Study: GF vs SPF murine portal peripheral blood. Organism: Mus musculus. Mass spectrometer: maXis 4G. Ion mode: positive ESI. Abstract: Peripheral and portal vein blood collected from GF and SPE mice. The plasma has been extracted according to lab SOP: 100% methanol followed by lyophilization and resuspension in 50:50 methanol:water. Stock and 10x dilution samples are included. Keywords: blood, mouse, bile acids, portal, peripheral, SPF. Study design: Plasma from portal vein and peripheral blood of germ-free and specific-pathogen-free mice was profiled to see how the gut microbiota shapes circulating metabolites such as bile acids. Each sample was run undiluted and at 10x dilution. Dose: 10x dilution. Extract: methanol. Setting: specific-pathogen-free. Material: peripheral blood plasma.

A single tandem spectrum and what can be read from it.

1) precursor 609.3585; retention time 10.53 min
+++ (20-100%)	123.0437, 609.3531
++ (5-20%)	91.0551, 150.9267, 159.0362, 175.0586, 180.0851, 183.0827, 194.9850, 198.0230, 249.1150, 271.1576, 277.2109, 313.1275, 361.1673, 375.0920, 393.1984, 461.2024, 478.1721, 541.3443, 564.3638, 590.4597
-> No confident formula. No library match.
